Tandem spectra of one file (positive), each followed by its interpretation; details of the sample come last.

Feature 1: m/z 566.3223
[81.0702,6] [C6H9+]
[86.0967,37] [C5H12N+]
[91.0543,8] [C7H7+]
[93.0701,6] [C7H9+]
[119.0858,6] [C9H11+]
[146.9820,100] [C2H5NaO4P+]
[361.2746,7] [C23H37O3+]
[383.2563,27]
[507.2488,74] [C25H41NaO7P+]
[566.3229,28] [C28H50NNaO7P+ precursor]
C28H50NNaO7P+; most likely C28H50NO7P as [M+Na]+. No structure assigned. Class: Glycerophospholipids. RT 5.6 min.

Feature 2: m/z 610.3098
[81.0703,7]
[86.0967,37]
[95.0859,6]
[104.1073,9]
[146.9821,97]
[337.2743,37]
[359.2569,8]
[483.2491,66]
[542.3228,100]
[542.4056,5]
By mass alone: 104.1073 C5H14NO+, 95.0859 C7H11+, 86.0967 C5H12N+, 81.0703 C6H9+. Possible markers: 86.0967 (leucine or isoleucine immonium). Formula: undetermined. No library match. RT 5.6 min.

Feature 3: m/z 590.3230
[79.0545,8] [C6H7+]
[86.0967,46] [C5H12N+]
[91.0545,11] [C7H7+]
[93.0701,8] [C7H9+]
[104.1071,8] [C5H14NO+]
[146.9820,100] [C2H5NaO4P+]
[385.2744,17] [C25H37O3+]
[407.2562,35]
[531.2487,73] [C27H41NaO7P+]
[590.3231,24] [C30H50NNaO7P+ precursor]
A weak lead: LPC 22:6, C30H50NO7P, [M+Na]+. RT 5.6 min.

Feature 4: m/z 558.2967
[86.0967,15] [C5H12N+]
[104.1071,100] [C5H14NO+]
[188.9326,2]
[499.2222,22] [C23H41KO7P+]
[546.8185,2]
[558.2960,14] [C26H50KNO7P+ precursor]
A weak lead: LPC 18:2, C26H50NO7P, [M+K]+. RT 5.6 min.

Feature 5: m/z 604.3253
[86.0970,3]
[104.1071,36] [C5H14NO+]
[105.0792,2]
[186.9505,2]
[214.0476,100] [C10H9NNaO3+]
[319.1958,3]
[337.2047,3]
[413.2661,34] [C24H38NaO4+]
[558.2907,3]
[604.3254,82] [C34H47NNaO7+ precursor]
C34H47NNaO7+; most likely C34H47NO7 as [M+Na]+. No structure assigned. RT 5.7 min.
Possible structures for C34H47NO7 [M+Na]+ (probability): CC(CCC(=O)O)C1CCC2C3C(O)CC4CC(OC(=O)CC5C(=O)Nc6ccccc65)CCC4(C)C3CC(O)C12C (in silico) (0.17) | something else (0.83)

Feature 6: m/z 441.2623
[81.0701,3]
[83.0857,5] [C6H11+]
[95.0856,6] [C7H11+]
[97.1014,6] [C7H13+]
[98.9843,46] [H4O4P+]
[109.1013,4]
[111.1169,3]
[155.0105,100] [C3H8O5P+]
[173.0213,12] [C3H10O6P+]
[229.0478,14] [C6H14O7P+]
A weak lead: LPG O-14:1, C20H41O8P, [M+H]+. RT 5.7 min.

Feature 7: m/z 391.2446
[149.0236,100] [C8H5O3+]
[167.0340,11] [C8H7O4+]
[391.2462,48] [C21H36NaO5+ precursor]
Best ion formula, uncertain: C21H36NaO5+. RT 5.7 min.

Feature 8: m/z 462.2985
[81.0704,15] [C6H9+]
[95.0860,16] [C7H11+]
[107.0858,9] [C8H11+]
[109.1014,9] [C8H13+]
[135.1177,9] [C10H15+]
[290.2846,76] [C20H36N+]
[308.2951,100] [C20H38NO+]
[388.2612,12] [C20H39NO4P+]
[444.2878,55] [C23H43NO5P+]
[462.2972,63] [C23H45NO6P+ precursor]
Likely the lipid LPE O-18:3 (C23H44NO6P, [M+H]+). RT 5.7 min.

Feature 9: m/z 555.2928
[81.0702,11] [C6H9+]
[83.0859,6] [C6H11+]
[85.1014,7] [C6H13+]
[95.0854,14] [C7H11+]
[97.1011,6] [C7H13+]
[98.9843,25] [H4O4P+]
[109.1013,10] [C8H13+]
[155.0106,100] [C3H8O5P+]
[239.2374,6] [C16H31O+]
[313.2741,88] [C19H37O3+]
Likely the lipid LPI 16:0 (C25H49O12P, [M+H-H2O]+). RT 5.8 min.

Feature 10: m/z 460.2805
[120.9661,3]
[145.9980,4] [C2H6NNaO3P+]
[176.9924,28] [C3H7NaO5P+]
[195.0034,5] [C3H9NaO6P+]
[337.2711,3]
[399.2263,9] [C19H37NaO5P+]
[417.2381,100] [C19H39NaO6P+]
[460.2799,13] [C21H44NNaO6P+ precursor]
A weak lead: LPE O-16:1, C21H44NO6P, [M+Na]+. RT 6.0 min.

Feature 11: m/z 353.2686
[81.0701,33] [C6H9+]
[95.0856,31] [C7H11+]
[99.0806,29] [C6H11O+]
[107.0856,14] [C8H11+]
[109.1013,14] [C8H13+]
[147.1170,22] [C11H15+]
[243.2110,15] [C18H27+]
[261.2211,22] [C18H29O+]
[279.2321,21] [C18H31O2+]
[353.2676,100] [C21H37O4+ precursor]
C21H37O4+; most likely C21H38O5 as [M+H-H2O]+. No structure assigned. RT 6.0 min.

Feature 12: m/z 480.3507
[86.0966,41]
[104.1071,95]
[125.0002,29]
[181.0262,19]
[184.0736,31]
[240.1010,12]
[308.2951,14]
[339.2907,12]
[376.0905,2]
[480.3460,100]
By mass alone: 104.1071 C5H14NO+, 86.0966 C5H12N+. Possible markers: 104.1071 (choline). Formula: undetermined. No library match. RT 6.2 min.

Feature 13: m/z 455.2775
[83.0857,5] [C6H11+]
[95.0856,3]
[97.1014,6] [C7H13+]
[98.9843,42] [H4O4P+]
[111.1170,3]
[155.0106,100] [C3H8O5P+]
[173.0213,13] [C3H10O6P+]
[229.0476,14] [C6H14O7P+]
A weak lead: LPG O-15:1, C21H43O8P, [M+H]+. RT 6.2 min.

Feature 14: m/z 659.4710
[100.1122,18] [C6H14N+]
[117.1388,9] [C6H17N2+]
[126.0919,4] [C7H12NO+]
[143.1181,100] [C7H15N2O+]
[203.1758,46] [C10H23N2O2+]
[285.2289,8] [C14H29N4O2+]
[311.2080,43]
[345.2864,16] [C17H37N4O3+]
[371.2660,43] [C18H35N4O4+]
[431.3235,27] [C21H43N4O5+]
C32H63N6O8+; most likely C32H62N6O8 as [M+H]+. No structure assigned. Class: Organic carbonic acids and derivatives. RT 6.2 min.
Possible structures for C32H62N6O8 [M+H]+ (probability): CC(C)OC(=O)NCCCCCCNC(=O)N(CCCCCCNC(=O)OC(C)C)C(=O)NCCCCCCNC(=O)OC(C)C (in silico) (0.21) | something else (0.79)

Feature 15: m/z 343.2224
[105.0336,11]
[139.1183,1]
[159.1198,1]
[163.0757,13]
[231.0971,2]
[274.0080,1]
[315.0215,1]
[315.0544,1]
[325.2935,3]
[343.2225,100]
Tentative formulas, best first: C17H31N2O5+ 0.26. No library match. RT 6.3 min.

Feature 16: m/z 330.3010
[81.0701,14] [C6H9+]
[83.0858,4] [C6H11+]
[90.9768,4]
[95.0857,17] [C7H11+]
[97.1013,4] [C7H13+]
[109.1011,8] [C8H13+]
[252.2689,36] [C17H34N+]
[270.2795,24] [C17H36NO+]
[294.2804,12] [C19H36NO+]
[312.2902,100] [C19H38NO2+]
A weak lead: Cer 19:0;O2, C19H39NO3, [M+H]+. RT 6.4 min.

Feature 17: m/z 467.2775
[81.0702,7] [C6H9+]
[83.0859,5] [C6H11+]
[85.1014,7] [C6H13+]
[95.0856,11] [C7H11+]
[98.9842,12] [H4O4P+]
[109.1015,6] [C8H13+]
[137.0001,3]
[155.0105,40] [C3H8O5P+]
[313.2741,100] [C19H37O3+]
[449.2674,12] [C22H42O7P+]
Best ion formula, uncertain: C22H44O8P+. RT 6.5 min.

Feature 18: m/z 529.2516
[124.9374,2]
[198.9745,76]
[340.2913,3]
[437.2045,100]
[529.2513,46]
Tentative formulas, best first: C23H37N4O10+ 0.13; C26H38N2NaO8+ 0.11. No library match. RT 6.5 min.

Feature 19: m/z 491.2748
[115.0365,2]
[158.9825,1]
[176.9926,56] [C3H7NaO5P+]
[195.0032,19] [C3H9NaO6P+]
[251.0295,45] [C6H13NaO7P+]
[337.2710,2]
[399.2280,19] [C19H37NaO5P+]
[417.2377,4] [C19H39NaO6P+]
[473.2648,3] [C22H43NaO7P+]
[491.2749,100] [C22H45NaO8P+ precursor]
Likely the lipid LPG O-16:1 (C22H45O8P, [M+Na]+). RT 6.7 min.

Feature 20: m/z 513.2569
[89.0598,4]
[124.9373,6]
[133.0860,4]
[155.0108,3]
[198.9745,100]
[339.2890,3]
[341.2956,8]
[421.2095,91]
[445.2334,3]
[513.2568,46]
Tentative formulas, best first: C26H38N2NaO7+ 0.14; C24H41N4O4S2+ 0.09. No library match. RT 6.7 min.

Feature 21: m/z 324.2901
[81.0701,61] [C6H9+]
[93.0700,14] [C7H9+]
[95.0856,50] [C7H11+]
[109.1013,27] [C8H13+]
[121.1014,13] [C9H13+]
[123.1170,16] [C9H15+]
[245.2268,15] [C18H29+]
[306.2793,33] [C20H36NO+]
[307.2632,30] [C20H35O2+]
[324.2903,100] [C20H38NO2+ precursor]
C20H38NO2+; most likely C20H37NO2 as [M+H]+. No structure assigned. RT 6.9 min.

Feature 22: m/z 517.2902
[116.9096,3]
[158.9820,3] [C3H5NaO4P+]
[176.9926,50] [C3H7NaO5P+]
[195.0033,20] [C3H9NaO6P+]
[251.0294,35] [C6H13NaO7P+]
[291.0903,3]
[363.2852,3]
[425.2444,15]
[443.2555,5]
[517.2905,100] [C24H47NaO8P+ precursor]
A weak lead: LPG O-18:2, C24H47O8P, [M+Na]+. RT 7.0 min.

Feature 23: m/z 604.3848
[87.0442,33] [C4H7O2+]
[121.0648,17] [C8H9O+]
[163.0756,11] [C10H11O2+]
[177.1276,100] [C12H17O+ (*Cc1cc(C)c(O)c(C(C)(C)C)c1)]
[207.1018,60] [C12H15O3+]
[219.1385,7] [C14H19O2+ (*C(=O)CCc1cc(C)c(O)c(C(C)(C)C)c1)]
[263.1645,65] [C16H23O3+ (*CCOC(=O)CCc1cc(C)c(O)c(C(C)(C)C)c1)]
Likely Cc1cc(CCC(=O)OCCOCCOCCOC(=O)CCc2cc(C)c(O)c(C(C)(C)C)c2)cc(C(C)(C)C)c1O (C34H50O8, [M+NH4]+). Class: Benzene and substituted derivatives. RT 7.1 min.
Possible structures for C34H50O8 [M+NH4]+ (probability): Cc1cc(CCC(=O)OCCOCCOCCOC(=O)CCc2cc(C)c(O)c(C(C)(C)C)c2)cc(C(C)(C)C)c1O (0.85) | something else (0.15)

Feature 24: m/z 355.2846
[81.0701,100] [C6H9+]
[83.0858,29] [C6H11+]
[95.0856,100] [C7H11+]
[109.1013,68] [C8H13+]
[121.1013,44] [C9H13+]
[123.1171,39] [C9H15+]
[161.1326,30] [C12H17+]
[245.2267,87] [C18H29+]
[263.2372,77] [C18H31O+]
[337.2741,67] [C21H37O3+]
C21H39O4+; most likely C21H38O4 as [M+H]+. No structure assigned. RT 7.1 min.

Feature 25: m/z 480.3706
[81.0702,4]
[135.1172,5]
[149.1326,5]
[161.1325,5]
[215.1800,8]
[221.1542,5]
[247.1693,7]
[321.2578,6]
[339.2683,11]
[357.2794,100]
Best ion formula, uncertain: C28H50NO5+. Much of the strong signal is not assigned to this ion. RT 7.2 min.

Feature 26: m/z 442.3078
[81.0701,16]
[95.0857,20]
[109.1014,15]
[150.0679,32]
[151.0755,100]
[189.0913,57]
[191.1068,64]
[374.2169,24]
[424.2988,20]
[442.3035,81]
By mass alone: 109.1014 C8H13+, 95.0857 C7H11+, 81.0701 C6H9+. Tentative formulas, best first: C24H45NO4P+ 0.40; C26H40N3O3+ 0.09. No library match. RT 7.4 min.

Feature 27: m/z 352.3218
[81.0701,76] [C6H9+]
[83.0859,18] [C6H11+]
[95.0856,74] [C7H11+]
[97.1015,14] [C7H13+]
[109.1013,45] [C8H13+]
[121.1015,14] [C9H13+]
[123.1170,25] [C9H15+]
[137.1323,16] [C10H17+]
[317.2851,15] [C22H37O+]
[335.2949,100] [C22H39O2+]
A weak lead: FA 22:3, C22H38O2, [M+NH4]+. RT 7.4 min.

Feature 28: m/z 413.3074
[95.0855,19] [C7H11+]
[97.0650,36] [C6H9O+]
[109.0650,37] [C7H9O+]
[135.1170,15] [C10H15+]
[149.0965,29] [C10H13O+]
[151.0757,18] [C9H11O2+]
[189.1276,27] [C13H17O+]
[277.2166,29] [C18H29O2+]
[367.3006,13] [C26H39O+]
[413.3076,100] [C27H41O3+ precursor]
C27H41O3+; most likely C27H40O3 as [M+H]+. No structure assigned. Class: Steroids and steroid derivatives. RT 7.4 min.
Possible structures for C27H40O3 [M+H]+ (probability): CC(CCCC(C)C1CCC2C3C=CC4=CC(=O)CCC4(C)C3CCC12C)C(=O)O (in silico) (0.15) | COC(=O)CCCCC(C)C1CCC2C3C=CC4=CC(=O)CCC4(C)C3CCC12C (0.04) | something else (0.81)

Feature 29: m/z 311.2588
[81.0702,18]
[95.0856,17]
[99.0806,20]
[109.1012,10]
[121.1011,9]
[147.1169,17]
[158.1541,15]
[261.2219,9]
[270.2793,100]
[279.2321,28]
Composition C19H35O3+; not identified further. Much of the strong signal is not assigned to this ion. RT 7.5 min.

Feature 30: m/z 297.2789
[81.0701,62] [C6H9+]
[83.0858,59] [C6H11+]
[95.0857,63] [C7H11+]
[97.1012,60] [C7H13+]
[109.1014,44] [C8H13+]
[121.1013,68] [C9H13+]
[135.1169,69] [C10H15+]
[149.1326,54] [C11H17+]
[247.2424,100] [C18H31+]
[265.2530,65] [C18H33O+]
C19H37O2+; most likely C19H36O2 as [M+H]+. No structure assigned. Class: Fatty Acyls. RT 7.5 min.

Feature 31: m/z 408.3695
[85.1018,4] [C6H13+]
[89.0599,76]
[107.0707,5] [C4H11O3+]
[133.0860,45]
[151.0970,7] [C6H15O4+]
[177.1126,9]
[195.1229,100] [C8H19O5+]
[315.0780,2]
[391.3450,3]
[408.3678,12] [C22H50NO5+ precursor]
[M+NH4]+ of C22H46O5; a weak lead is 2-[2-[2-(2-tetradecoxyethoxy)ethoxy]ethoxy]ethanol, CCCCCCCCCCCCCCOCCOCCOCCOCCO or something close to it. Class: Organooxygen compounds. RT 7.5 min.
Possible structures for C22H46O5 [M+NH4]+ (probability): 2-[2-[2-(2-tetradecoxyethoxy)ethoxy]ethoxy]ethanol, CCCCCCCCCCCCCCOCCOCCOCCOCCO (0.64) | something else (0.36)

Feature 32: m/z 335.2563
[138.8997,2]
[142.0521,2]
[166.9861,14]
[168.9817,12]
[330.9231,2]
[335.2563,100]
Composition C19H36NaO3+; not identified further. Another ion of the same compound would help confirm this. RT 7.6 min.

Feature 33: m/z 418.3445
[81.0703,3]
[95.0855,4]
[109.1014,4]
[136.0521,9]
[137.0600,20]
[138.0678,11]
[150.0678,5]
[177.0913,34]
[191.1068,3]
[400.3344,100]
Neutral losses: H2O to 400.3344. Tentative formulas, best first: C25H44N3O2+ 0.55. Top candidate: [M+H]+ of C25H43N3O2. Under C25H44N3O2+: fragment formulas: 400.3344 C25H42N3O+, 177.0913 C11H13O2+, 137.0600 C8H9O2+. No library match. RT 7.6 min.

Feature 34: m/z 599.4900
[81.0701,41] [C6H9+]
[95.0857,45] [C7H11+]
[109.1013,26] [C8H13+]
[121.1013,18] [C9H13+]
[133.1012,17] [C10H13+]
[135.1168,16] [C10H15+]
[235.2057,26] [C16H27O+]
[261.2213,24] [C18H29O+]
[279.2323,100] [C18H31O2+]
[297.2428,46] [C18H33O3+]
Best ion formula, uncertain: C35H67O7+. RT 7.6 min.

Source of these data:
Organism: Mus musculus
Mass spectrometer: Q Exactive
Preparation in this study: Feces homogenized in 50% MeOH/water 1:10 w/v, dried, resuspended with sulfadimethoxine standard. Kinetex polar C18 UPLC, Q Exactive Orbitrap, positive ESI, data-dependent MS/MS.
This injection: extract: 50% methanol in water; material: feces; method: LC-MS/MS positive mode, Q Exactive, C18
Title: Sex differences in HCC mouse fecal
